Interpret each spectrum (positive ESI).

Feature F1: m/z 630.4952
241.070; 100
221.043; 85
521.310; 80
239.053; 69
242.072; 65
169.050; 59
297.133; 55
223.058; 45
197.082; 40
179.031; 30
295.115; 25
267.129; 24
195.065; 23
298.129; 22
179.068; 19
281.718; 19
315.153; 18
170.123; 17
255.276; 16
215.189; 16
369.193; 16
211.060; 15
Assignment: Best ion formula, uncertain: C35H68NO8+. Confidence 0.53. It comes off at 10.9 min.
Peak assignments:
169.050: C8H9O4+
195.065: C10H11O4+
197.082: C10H13O4+
211.060: C10H11O5+
221.043: C11H9O5+
223.058: C11H11O5+
239.053: C11H11O6+
241.070: C11H13O6+
295.115: C15H19O6+
297.133: C15H21O6+
298.129: C14H20NO6+

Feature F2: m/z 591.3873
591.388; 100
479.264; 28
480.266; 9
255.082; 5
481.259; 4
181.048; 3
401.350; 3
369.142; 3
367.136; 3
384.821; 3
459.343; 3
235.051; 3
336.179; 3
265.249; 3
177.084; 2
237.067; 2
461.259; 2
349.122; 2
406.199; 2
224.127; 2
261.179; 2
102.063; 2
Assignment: Best ion formula, uncertain: C34H55O8+. Confidence 0.58. It comes off at 9.6 min.
Peak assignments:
181.048: C9H9O4+
367.136: C18H23O8+
459.343: C29H47O4+
479.264: C26H39O8+
591.388: C34H55O8+ precursor

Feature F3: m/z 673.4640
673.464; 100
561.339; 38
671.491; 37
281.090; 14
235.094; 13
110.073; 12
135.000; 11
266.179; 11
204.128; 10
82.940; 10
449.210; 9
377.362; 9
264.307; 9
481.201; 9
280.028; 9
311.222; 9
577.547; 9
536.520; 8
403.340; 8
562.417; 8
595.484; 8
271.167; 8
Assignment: Best ion formula, uncertain: C40H65O8+. A better scan would help confirm this. It comes off at 10.8 min.

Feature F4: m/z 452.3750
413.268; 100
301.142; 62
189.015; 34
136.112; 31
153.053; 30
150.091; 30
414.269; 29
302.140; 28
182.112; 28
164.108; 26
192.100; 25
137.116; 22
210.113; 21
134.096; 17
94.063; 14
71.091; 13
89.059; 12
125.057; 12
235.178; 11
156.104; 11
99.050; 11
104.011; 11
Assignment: Small ions: 136.112 C9H14N+, 89.059 C4H9O2+. Formula: undetermined. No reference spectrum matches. It comes off at 9.8 min.

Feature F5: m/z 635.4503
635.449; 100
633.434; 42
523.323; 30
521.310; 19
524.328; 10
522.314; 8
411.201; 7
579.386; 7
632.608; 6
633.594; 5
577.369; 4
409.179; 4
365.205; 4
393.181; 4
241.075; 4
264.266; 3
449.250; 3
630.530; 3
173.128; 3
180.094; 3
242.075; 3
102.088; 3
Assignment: Best ion formula, uncertain: C35H64NaO8+. Another ion of the same compound would help confirm this. Confidence 0.65. It comes off at 10.9 min.
Peak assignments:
409.179: C19H30NaO8+
411.201: C19H32NaO8+
449.250: C23H38NaO7+
521.310: C27H46NaO8+
523.323: C27H48NaO8+
577.369: C31H54NaO8+ loss of C4H10
579.386: C31H56NaO8+ loss of C4H8
635.449: C35H64NaO8+ precursor

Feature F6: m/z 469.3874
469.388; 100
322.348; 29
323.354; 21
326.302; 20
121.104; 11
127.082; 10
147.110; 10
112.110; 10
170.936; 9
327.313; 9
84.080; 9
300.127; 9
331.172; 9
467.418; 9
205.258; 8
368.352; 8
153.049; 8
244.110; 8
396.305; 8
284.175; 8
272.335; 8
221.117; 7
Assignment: Small ions: 112.110 C7H14N+, 84.080 C5H10N+. Formula: undetermined. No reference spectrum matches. It comes off at 10.2 min.

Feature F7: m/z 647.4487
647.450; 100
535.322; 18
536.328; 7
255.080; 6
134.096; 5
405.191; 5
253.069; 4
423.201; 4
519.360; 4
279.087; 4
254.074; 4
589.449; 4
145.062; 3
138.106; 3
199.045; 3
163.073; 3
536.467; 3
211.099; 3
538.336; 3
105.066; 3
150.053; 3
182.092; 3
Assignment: Small ions: 134.096 C9H12N+. Formula: undetermined. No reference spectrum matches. It comes off at 10.5 min.

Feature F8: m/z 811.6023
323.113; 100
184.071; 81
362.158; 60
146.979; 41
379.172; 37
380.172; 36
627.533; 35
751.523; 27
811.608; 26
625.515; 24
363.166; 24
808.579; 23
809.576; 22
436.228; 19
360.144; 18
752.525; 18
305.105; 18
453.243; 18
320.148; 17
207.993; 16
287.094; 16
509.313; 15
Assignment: Best ion formula, uncertain: C45H84N2O8P+. A better scan would help confirm this. It comes off at 10.8 min.

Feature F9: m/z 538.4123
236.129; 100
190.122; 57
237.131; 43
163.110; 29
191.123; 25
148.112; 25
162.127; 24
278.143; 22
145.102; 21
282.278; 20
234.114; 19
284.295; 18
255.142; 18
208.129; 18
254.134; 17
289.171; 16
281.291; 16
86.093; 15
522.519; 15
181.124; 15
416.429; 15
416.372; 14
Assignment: Best ion formula, uncertain: C31H56NO6+. Confidence 0.58. It comes off at 9.7 min.
Peak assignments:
145.102: C11H13+
148.112: C10H14N+
162.127: C11H16N+
163.110: C11H15O+
190.122: C12H16NO+
236.129: C13H18NO3+
282.278: C18H36NO+
284.295: C18H38NO+
416.372: C24H50NO4+
Chance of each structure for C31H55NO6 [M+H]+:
0.14 Malyngamide E, CCCCCCCC(C)CC(CC=CCCC(=O)NC(COC)C(O)C1=CC(C)C(O)C(C)(C)C1=O)OC
0.09 CCCCCCCC(C)CC(CC=CCCC(=O)NCC(O)(COC)C1=CC(C)C(O)C(C)(C)C1=O)OC
0.77 other

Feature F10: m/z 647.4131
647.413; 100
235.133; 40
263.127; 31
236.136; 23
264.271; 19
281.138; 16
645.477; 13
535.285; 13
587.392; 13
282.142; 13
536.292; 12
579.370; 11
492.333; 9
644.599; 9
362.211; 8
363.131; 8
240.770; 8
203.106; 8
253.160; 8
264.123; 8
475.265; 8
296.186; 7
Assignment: Mass differences fit C2H4O2 to 587.392. Formula: undetermined. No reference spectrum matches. It comes off at 10.0 min.

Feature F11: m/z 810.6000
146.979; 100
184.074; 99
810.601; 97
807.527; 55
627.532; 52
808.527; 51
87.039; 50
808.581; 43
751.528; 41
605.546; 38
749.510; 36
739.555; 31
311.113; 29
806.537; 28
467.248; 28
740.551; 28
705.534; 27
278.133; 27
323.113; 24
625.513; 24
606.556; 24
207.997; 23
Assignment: Best ion formula, uncertain: C46H85NO8P+. Likely class: Glycerophospholipids. Confidence 0.67. It comes off at 10.7 min.
Peak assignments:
605.546: C39H73O4+
627.532: C41H71O4+
705.534: C39H78O8P+
739.555: C43H80O7P+ loss of C3H5NO
740.551: C42H79NO7P+ loss of C4H6O
751.528: C43H76O8P+ loss of C3H9N
810.601: C46H85NO8P+ precursor

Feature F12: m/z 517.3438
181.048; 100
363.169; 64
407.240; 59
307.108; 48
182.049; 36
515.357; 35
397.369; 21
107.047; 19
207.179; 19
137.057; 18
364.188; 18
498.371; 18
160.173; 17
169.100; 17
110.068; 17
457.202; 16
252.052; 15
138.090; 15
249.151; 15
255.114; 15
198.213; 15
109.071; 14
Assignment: The ion is C31H50O4P+. A better scan would help confirm this. It comes off at 10.4 min.

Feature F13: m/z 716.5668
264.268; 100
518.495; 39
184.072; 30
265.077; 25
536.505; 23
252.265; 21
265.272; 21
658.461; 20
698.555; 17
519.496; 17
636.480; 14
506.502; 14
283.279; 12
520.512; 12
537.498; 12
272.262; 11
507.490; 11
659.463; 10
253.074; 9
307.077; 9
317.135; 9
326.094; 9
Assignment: Mass differences fit H2O to 698.555, C6H12O6 to 536.505. Formula: undetermined. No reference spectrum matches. It comes off at 10.6 min.

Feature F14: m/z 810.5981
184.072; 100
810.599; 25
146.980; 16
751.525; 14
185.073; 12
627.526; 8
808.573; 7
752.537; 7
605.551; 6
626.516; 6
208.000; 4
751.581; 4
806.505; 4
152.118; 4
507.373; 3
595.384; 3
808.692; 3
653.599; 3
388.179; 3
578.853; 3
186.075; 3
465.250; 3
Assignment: Likely formula C46H84NO8P ([M+H]+, ion C46H85NO8P+). Likely class: Glycerophospholipids. A better scan would help confirm this. Confidence 0.86. It comes off at 10.0 min.
Peak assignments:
184.072: C5H15NO4P+
208.000: C5H7NO6P+
605.551: C39H73O4+
751.525: C43H76O8P+ loss of C3H9N
810.599: C46H85NO8P+ precursor

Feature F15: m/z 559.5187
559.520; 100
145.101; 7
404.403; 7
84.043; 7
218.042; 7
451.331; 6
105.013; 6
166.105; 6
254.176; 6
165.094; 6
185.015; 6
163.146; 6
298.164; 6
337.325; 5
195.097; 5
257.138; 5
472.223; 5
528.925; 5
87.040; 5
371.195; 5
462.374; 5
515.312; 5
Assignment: The ion is C34H68N2NaO2+. Another ion of the same compound would help confirm this. It comes off at 10.6 min.

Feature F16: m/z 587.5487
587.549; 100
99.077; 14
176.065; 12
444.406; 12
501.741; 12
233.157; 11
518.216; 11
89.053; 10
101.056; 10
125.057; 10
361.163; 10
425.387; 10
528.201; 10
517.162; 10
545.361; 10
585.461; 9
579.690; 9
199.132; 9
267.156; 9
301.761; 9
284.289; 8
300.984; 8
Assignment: The ion is C36H72N2NaO2+. Another ion of the same compound would help confirm this. It comes off at 11.2 min.

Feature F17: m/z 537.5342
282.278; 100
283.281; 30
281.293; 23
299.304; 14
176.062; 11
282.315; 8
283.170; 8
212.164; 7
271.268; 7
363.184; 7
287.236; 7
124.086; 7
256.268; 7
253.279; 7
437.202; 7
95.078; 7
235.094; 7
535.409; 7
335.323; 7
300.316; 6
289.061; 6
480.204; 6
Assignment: Best ion formula, uncertain: C34H69N2O2+. Confidence 0.58. It comes off at 10.9 min.
Peak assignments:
212.164: C12H22NO2+
281.293: C18H37N2+
282.278: C18H36NO+
282.315: C19H40N+
287.236: C20H31O+
299.304: C18H39N2O+
Chance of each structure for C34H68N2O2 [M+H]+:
0.20 N-[2-(hexadecanoylamino)ethyl]hexadecanamide, CCCCCCCCCCCCCCCC(=O)NCCNC(=O)CCCCCCCCCCCCCCC
0.80 other

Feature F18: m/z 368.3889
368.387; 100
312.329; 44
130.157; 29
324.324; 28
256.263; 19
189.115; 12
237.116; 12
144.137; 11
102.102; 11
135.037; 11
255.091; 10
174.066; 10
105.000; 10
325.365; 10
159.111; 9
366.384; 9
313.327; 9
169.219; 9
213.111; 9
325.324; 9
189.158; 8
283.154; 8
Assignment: Best ion formula, uncertain: C24H50NO+. A better scan would help confirm this. It comes off at 11.1 min.

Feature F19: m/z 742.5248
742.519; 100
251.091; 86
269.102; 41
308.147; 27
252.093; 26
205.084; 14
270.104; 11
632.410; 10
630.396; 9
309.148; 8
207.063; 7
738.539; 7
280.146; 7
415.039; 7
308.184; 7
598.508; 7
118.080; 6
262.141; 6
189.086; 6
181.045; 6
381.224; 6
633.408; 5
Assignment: Formula candidates: C44H72NO8+, score 0.35. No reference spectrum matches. It comes off at 11.1 min.

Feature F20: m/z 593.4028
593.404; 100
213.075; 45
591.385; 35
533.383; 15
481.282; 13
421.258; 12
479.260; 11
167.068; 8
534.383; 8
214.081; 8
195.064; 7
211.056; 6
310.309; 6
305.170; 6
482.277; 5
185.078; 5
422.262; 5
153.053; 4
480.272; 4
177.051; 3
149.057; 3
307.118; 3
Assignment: Tentatively tris(2-ethylhexyl) 2-acetyloxypropane-1,2,3-tricarboxylate, CCCCC(CC)COC(=O)CC(CC(=O)OCC(CC)CCCC)(OC(C)=O)C(=O)OCC(CC)CCCC (C32H58O8, [M+Na]+). Likely class: Carboxylic acids and derivatives. Confidence 0.56. It comes off at 10.1 min.
Peak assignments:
149.057: C7H10NaO2+
153.053: C6H10NaO3+
167.068: C7H12NaO3+
177.051: C8H10NaO3+
185.078: C7H14NaO4+
195.064: C10H11O4+
211.056: C8H12NaO5+
213.075: C10H13O5+
305.170: C16H26NaO4+
421.258: C22H38NaO6+
479.260: C24H40NaO8+
593.404: C32H58NaO8+ precursor
Chance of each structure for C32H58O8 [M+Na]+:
0.56 tris(2-ethylhexyl) 2-acetyloxypropane-1,2,3-tricarboxylate, CCCCC(CC)COC(=O)CC(CC(=O)OCC(CC)CCCC)(OC(C)=O)C(=O)OCC(CC)CCCC
0.06 CC(=O)OC(CC(=O)OCCCCCC(C)C)(CC(=O)OCCCCCC(C)C)C(=O)OCCCCCC(C)C
0.38 other

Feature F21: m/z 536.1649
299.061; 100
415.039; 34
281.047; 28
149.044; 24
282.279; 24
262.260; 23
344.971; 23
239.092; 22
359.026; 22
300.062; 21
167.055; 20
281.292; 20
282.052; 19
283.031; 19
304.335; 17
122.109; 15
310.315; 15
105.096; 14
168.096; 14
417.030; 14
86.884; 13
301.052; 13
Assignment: Reads as siloxane background ion. A better scan would help confirm this. Confidence 0.93. It comes off at 11.5 min.

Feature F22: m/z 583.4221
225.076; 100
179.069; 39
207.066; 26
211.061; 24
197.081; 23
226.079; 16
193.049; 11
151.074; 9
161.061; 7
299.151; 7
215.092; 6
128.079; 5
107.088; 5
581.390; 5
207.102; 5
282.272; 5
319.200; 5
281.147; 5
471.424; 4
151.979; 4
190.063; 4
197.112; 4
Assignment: Best ion formula, uncertain: C33H59O8+. Another ion of the same compound would help confirm this. Confidence 0.61. It comes off at 10.3 min.
Peak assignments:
151.074: C9H11O2+
179.069: C10H11O3+
193.049: C10H9O4+
197.081: C10H13O4+
207.066: C11H11O4+
207.102: C12H15O3+
211.061: C10H11O5+
215.092: C10H15O5+
225.076: C11H13O5+

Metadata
Study organism: Homo sapiens
Mass spectrometer: maXis
Study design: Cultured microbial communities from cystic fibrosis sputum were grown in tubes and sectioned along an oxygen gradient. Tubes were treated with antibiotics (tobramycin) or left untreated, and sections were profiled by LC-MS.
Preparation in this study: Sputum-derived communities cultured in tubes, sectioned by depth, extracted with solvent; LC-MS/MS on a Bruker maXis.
Material: sputum culture section
Treatment: tobramycin
Data set: 3D WinCF Tubes
MassIVE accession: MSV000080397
